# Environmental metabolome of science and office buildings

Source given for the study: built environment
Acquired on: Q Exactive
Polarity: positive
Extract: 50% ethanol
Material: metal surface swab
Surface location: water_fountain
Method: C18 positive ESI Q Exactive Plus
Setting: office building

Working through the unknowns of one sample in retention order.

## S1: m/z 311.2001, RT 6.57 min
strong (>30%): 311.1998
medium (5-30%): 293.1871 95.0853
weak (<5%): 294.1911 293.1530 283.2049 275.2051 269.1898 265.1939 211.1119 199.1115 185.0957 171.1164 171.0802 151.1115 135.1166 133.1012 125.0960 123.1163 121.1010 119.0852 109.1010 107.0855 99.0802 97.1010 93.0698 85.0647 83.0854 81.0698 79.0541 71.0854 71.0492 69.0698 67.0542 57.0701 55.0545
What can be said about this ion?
Neutral losses: CO to 283.2049, C2H2O to 269.1898, CH2O2 to 265.1939. Fragments with one fitting formula: 171.1164 C13H15+, 151.1115 C10H15O+, 135.1166 C10H15+, 133.1012 C10H13+, 125.0960 C8H13O+, 123.1163 C9H15+, 121.1010 C9H13+, 119.0852 C9H11+, 109.1010 C8H13+, 107.0855 C8H11+, 99.0802 C6H11O+, 97.1010 C7H13+, 95.0853 C7H11+, 93.0698 C7H9+, 85.0647 C5H9O+, 83.0854 C6H11+, 81.0698 C6H9+, 79.0541 C6H7+, 71.0854 C5H11+, 71.0492 C4H7O+, 69.0698 C5H9+, 67.0542 C5H7+, 57.0701 C4H9+, 55.0545 C4H7+.

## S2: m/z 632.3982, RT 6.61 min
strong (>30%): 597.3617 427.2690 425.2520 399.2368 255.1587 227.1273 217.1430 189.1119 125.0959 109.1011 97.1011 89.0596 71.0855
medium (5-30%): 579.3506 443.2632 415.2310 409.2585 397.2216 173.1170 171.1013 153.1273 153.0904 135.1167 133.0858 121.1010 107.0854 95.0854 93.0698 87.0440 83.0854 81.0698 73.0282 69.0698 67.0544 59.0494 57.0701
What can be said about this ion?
Ion formula probably C32H58NO11+.
Peak assignments: 57.0701: C4H9+ | 59.0494: C3H7O+ | 67.0544: C5H7+ | 69.0698: C5H9+ | 71.0855: C5H11+ | 73.0282: C3H5O2+ | 81.0698: C6H9+ | 83.0854: C6H11+ | 87.0440: C4H7O2+ | 89.0596: C4H9O2+ | 93.0698: C7H9+ | 95.0854: C7H11+ | 97.1011: C7H13+ | 107.0854: C8H11+ | 109.1011: C8H13+ | 121.1010: C9H13+ | 125.0959: C8H13O+ | 133.0858: C6H13O3+ | 135.1167: C10H15+ | 153.0904: C9H13O2+ | 153.1273: C10H17O+ | 171.1013: C9H15O3+ | 173.1170: C9H17O3+ | 189.1119: C9H17O4+ | 217.1430: C11H21O4+ | 227.1273: C12H19O4+ | 255.1587: C14H23O4+ | 397.2216: C21H33O7+ | 399.2368: C21H35O7+ | 409.2585: C23H37O6+ | 415.2310: C21H35O8+ | 425.2520: C23H37O7+ | 427.2690: C23H39O7+ | 443.2632: C23H39O8+ | 579.3506: C32H51O9+ (loss of 2 H2O + NH3) | 597.3617: C32H53O10+ (loss of H2O + NH3)

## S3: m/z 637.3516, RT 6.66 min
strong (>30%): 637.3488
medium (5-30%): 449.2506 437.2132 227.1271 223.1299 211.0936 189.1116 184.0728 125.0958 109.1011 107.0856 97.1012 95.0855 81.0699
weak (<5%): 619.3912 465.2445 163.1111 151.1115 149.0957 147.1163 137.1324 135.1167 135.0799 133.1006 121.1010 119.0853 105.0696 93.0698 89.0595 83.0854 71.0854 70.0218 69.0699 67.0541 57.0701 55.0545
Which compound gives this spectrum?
Fragments with one fitting formula: 151.1115 C10H15O+, 149.0957 C10H13O+, 147.1163 C11H15+, 137.1324 C10H17+, 135.1167 C10H15+, 135.0799 C9H11O+, 133.1006 C10H13+, 125.0958 C8H13O+, 121.1010 C9H13+, 119.0853 C9H11+, 109.1011 C8H13+, 107.0856 C8H11+, 105.0696 C8H9+, 97.1012 C7H13+, 95.0855 C7H11+, 93.0698 C7H9+, 89.0595 C4H9O2+, 83.0854 C6H11+, 81.0699 C6H9+, 71.0854 C5H11+, 69.0699 C5H9+, 67.0541 C5H7+, 57.0701 C4H9+, 55.0545 C4H7+. Commonly read as 89.0595 (polyethylene glycol unit), though other structures fit.

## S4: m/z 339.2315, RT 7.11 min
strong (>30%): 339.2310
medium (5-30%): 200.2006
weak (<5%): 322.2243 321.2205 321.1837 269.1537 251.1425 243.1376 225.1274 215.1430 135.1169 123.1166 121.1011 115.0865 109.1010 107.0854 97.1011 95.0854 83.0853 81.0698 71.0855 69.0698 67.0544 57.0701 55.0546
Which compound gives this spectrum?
Ion formula probably C23H31O2+. Confidence 0.70.
Peak assignments: 55.0546: C4H7+ | 57.0701: C4H9+ | 67.0544: C5H7+ | 69.0698: C5H9+ | 71.0855: C5H11+ | 81.0698: C6H9+ | 83.0853: C6H11+ | 95.0854: C7H11+ | 97.1011: C7H13+ | 107.0854: C8H11+ | 109.1010: C8H13+ | 121.1011: C9H13+ | 123.1166: C9H15+ | 135.1169: C10H15+ | 215.1430: C15H19O+ | 225.1274: C16H17O+ | 243.1376: C16H19O2+ (loss of C7H12) | 251.1425: C18H19O+ (loss of C5H12O) | 269.1537: C18H21O2+ (loss of C5H10) | 321.2205: C23H29O+ (loss of H2O) | 339.2310: C23H31O2+ (precursor)

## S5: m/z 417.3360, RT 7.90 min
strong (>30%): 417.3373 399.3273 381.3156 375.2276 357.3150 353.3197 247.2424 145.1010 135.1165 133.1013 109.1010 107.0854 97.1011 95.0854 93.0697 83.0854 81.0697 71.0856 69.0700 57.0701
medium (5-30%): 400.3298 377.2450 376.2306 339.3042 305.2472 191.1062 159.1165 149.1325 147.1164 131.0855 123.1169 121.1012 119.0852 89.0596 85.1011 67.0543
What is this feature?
Ion formula C27H45O3+; adduct and structure open. Confidence 1.00.
Peak assignments: 57.0701: C4H9+ | 67.0543: C5H7+ | 69.0700: C5H9+ | 71.0856: C5H11+ | 81.0697: C6H9+ | 83.0854: C6H11+ | 85.1011: C6H13+ | 93.0697: C7H9+ | 95.0854: C7H11+ | 97.1011: C7H13+ | 107.0854: C8H11+ | 109.1010: C8H13+ | 119.0852: C9H11+ | 121.1012: C9H13+ | 123.1169: C9H15+ | 131.0855: C10H11+ | 133.1013: C10H13+ | 135.1165: C10H15+ | 145.1010: C11H13+ | 147.1164: C11H15+ | 149.1325: C11H17+ | 159.1165: C12H15+ | 191.1062: C12H15O2+ | 247.2424: C18H31+ | 305.2472: C20H33O2+ | 339.3042: C25H39+ (loss of C2H6O3) | 353.3197: C26H41+ (loss of CH2O2 + H2O) | 357.3150: C25H41O+ (loss of C2H4O2) | 381.3156: C27H41O+ (loss of 2 H2O) | 417.3373: C27H45O3+ (precursor)

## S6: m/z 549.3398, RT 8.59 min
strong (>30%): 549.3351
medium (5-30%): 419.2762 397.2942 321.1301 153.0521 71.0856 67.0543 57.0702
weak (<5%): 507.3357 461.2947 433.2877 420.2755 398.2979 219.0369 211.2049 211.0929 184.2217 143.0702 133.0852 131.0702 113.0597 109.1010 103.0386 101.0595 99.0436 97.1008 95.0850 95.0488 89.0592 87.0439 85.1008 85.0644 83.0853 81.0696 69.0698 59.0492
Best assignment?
Fragments with one fitting formula: 113.0597 C6H9O2+, 99.0436 C5H7O2+, 95.0850 C7H11+, 95.0488 C6H7O+, 89.0592 C4H9O2+, 87.0439 C4H7O2+, 85.1008 C6H13+, 85.0644 C5H9O+, 81.0696 C6H9+, 71.0856 C5H11+, 67.0543 C5H7+, 59.0492 C3H7O+, 57.0702 C4H9+.

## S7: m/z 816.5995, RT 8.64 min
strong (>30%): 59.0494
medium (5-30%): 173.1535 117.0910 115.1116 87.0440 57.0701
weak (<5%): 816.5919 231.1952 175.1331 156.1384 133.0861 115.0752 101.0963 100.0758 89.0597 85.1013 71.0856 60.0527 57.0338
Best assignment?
Fragments with one fitting formula: 173.1535 C10H21O2+, 117.0910 C6H13O2+, 115.1116 C7H15O+, 87.0440 C4H7O2+, 59.0494 C3H7O+, 57.0701 C4H9+.

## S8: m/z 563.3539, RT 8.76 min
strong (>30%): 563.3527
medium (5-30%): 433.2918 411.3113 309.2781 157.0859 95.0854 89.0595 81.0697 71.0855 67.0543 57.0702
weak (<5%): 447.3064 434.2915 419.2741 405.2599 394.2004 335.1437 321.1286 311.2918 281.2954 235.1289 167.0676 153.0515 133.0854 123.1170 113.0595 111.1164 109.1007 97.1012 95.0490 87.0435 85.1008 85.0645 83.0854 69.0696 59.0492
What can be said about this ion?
Fragments with one fitting formula: 157.0859 C8H13O3+, 133.0854 C6H13O3+, 123.1170 C9H15+, 113.0595 C6H9O2+, 111.1164 C8H15+, 109.1007 C8H13+, 97.1012 C7H13+, 95.0854 C7H11+, 95.0490 C6H7O+, 89.0595 C4H9O2+, 87.0435 C4H7O2+, 85.1008 C6H13+, 85.0645 C5H9O+, 83.0854 C6H11+, 81.0697 C6H9+, 71.0855 C5H11+, 69.0696 C5H9+, 67.0543 C5H7+, 59.0492 C3H7O+, 57.0702 C4H9+. Commonly read as 133.0854 (polyethylene glycol unit), 89.0595 (polyethylene glycol unit), though other structures fit.

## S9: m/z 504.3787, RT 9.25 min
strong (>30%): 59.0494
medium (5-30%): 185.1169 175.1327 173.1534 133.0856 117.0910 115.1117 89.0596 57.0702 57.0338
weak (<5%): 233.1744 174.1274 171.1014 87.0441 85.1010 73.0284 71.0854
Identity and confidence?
Fragments with one fitting formula: 173.1534 C10H21O2+, 133.0856 C6H13O3+, 117.0910 C6H13O2+, 115.1117 C7H15O+, 89.0596 C4H9O2+, 59.0494 C3H7O+, 57.0702 C4H9+, 57.0338 C3H5O+.

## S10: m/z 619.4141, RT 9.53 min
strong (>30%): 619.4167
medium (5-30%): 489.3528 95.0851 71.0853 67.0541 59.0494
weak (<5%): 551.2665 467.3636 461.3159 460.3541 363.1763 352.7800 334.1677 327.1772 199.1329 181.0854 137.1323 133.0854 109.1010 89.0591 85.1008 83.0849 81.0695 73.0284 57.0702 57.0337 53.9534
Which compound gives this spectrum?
Fragments with one fitting formula: 137.1323 C10H17+, 133.0854 C6H13O3+, 109.1010 C8H13+, 95.0851 C7H11+, 89.0591 C4H9O2+, 85.1008 C6H13+, 83.0849 C6H11+, 81.0695 C6H9+, 73.0284 C3H5O2+, 71.0853 C5H11+, 67.0541 C5H7+, 59.0494 C3H7O+, 57.0702 C4H9+, 57.0337 C3H5O+. Commonly read as 89.0591 (polyethylene glycol unit), though other structures fit.

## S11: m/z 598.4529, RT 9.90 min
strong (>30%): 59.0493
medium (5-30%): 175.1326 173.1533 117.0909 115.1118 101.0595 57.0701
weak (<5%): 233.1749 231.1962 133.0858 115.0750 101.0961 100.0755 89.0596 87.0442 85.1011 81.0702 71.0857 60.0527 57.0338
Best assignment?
Fragments with one fitting formula: 173.1533 C10H21O2+, 117.0909 C6H13O2+, 115.1118 C7H15O+, 101.0595 C5H9O2+, 59.0493 C3H7O+, 57.0701 C4H9+. Formula candidates: C30H64NO10+, score 0.14.

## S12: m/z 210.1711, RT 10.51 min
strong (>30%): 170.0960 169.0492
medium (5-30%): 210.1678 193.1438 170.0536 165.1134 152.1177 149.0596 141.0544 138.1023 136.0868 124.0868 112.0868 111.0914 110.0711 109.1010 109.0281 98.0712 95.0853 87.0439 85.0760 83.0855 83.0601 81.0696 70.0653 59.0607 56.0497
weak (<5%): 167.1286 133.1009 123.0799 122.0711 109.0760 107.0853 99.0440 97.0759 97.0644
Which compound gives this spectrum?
Neutral losses: C2H7N to 165.1134. Fragments with one fitting formula: 165.1134 C8H13N4+, 152.1177 C8H14N3+, 138.1023 C7H12N3+, 136.0868 C7H10N3+, 124.0868 C6H10N3+, 112.0868 C5H10N3+, 111.0914 C6H11N2+, 110.0711 C5H8N3+, 98.0712 C4H8N3+, 85.0760 C4H9N2+, 83.0601 C4H7N2+, 59.0607 C2H7N2+.
